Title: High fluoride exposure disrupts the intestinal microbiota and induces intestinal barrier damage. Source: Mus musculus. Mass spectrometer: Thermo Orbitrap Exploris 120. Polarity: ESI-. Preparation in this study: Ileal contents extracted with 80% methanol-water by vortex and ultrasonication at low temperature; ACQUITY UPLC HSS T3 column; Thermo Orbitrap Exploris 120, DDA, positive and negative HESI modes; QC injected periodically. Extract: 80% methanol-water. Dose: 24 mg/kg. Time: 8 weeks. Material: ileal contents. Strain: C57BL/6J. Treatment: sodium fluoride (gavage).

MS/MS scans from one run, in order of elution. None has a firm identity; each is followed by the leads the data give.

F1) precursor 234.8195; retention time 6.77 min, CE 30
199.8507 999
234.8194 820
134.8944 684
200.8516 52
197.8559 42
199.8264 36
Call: Reads as inorganic or metal-containing ion.

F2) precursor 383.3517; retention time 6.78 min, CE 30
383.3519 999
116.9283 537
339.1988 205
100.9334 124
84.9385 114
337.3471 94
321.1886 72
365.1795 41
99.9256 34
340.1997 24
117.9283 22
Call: Best ion formula, uncertain: C24H47O3-. The spectrum may be mixed.

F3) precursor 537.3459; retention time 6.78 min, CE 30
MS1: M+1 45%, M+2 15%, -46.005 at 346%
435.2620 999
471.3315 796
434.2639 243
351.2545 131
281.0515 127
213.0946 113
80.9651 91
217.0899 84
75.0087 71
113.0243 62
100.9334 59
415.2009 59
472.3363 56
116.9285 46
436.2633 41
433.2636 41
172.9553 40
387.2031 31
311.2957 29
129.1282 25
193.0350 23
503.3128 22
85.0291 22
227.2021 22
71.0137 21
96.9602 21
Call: By mass alone: 113.0243 C5H5O3-, 75.0087 C2H3O3-. Formula: undetermined. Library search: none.

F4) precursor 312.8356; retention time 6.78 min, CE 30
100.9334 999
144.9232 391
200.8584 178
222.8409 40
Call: Reads as inorganic or metal-containing ion.

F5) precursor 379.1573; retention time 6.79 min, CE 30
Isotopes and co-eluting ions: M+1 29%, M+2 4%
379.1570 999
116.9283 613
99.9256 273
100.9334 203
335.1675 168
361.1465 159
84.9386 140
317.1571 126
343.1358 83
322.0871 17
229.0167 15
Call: Reads as metal adduct ion.

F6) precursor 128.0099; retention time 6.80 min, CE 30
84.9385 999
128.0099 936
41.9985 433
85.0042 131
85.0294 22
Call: The ion is C3H2N3O3-.

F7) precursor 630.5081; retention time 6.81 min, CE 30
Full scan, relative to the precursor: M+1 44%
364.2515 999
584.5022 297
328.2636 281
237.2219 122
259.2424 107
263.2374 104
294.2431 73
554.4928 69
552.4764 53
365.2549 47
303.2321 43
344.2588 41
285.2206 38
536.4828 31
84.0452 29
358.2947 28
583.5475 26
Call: The ion is C39H68NO5-.

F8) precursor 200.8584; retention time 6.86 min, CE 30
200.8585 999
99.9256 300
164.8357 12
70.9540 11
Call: Reads as inorganic or metal-containing ion. A better scan would help confirm this.

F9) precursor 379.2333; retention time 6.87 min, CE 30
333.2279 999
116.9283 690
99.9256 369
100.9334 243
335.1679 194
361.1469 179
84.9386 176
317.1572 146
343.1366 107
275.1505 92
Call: Best ion formula, uncertain: C18H35O8-. This ion alone may not settle the call. The spectrum may be mixed.

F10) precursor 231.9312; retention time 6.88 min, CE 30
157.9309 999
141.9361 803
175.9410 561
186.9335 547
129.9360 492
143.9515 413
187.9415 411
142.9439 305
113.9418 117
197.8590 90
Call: Reads as inorganic or metal-containing ion.

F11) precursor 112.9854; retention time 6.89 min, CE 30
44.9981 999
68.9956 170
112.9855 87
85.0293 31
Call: Best ion formula, uncertain: C2F3O2-. Much of the strong signal is not assigned to this ion.

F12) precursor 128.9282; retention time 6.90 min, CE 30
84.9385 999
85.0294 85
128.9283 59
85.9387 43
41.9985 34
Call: Reads as inorganic or metal-containing ion.

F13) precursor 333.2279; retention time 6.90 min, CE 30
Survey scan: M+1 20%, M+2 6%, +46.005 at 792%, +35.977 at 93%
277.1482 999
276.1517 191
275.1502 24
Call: The ion is C17H33O6-. A better scan would help confirm this. Much of the strong signal is not assigned to this ion.

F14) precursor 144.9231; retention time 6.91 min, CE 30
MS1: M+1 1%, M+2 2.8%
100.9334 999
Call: Reads as inorganic or metal-containing ion. A better scan would help confirm this.

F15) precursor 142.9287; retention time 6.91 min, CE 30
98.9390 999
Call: Reads as inorganic or metal-containing ion. A better scan would help confirm this.

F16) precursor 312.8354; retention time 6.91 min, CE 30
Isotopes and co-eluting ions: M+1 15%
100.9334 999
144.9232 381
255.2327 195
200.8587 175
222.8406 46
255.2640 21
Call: Reads as inorganic or metal-containing ion.
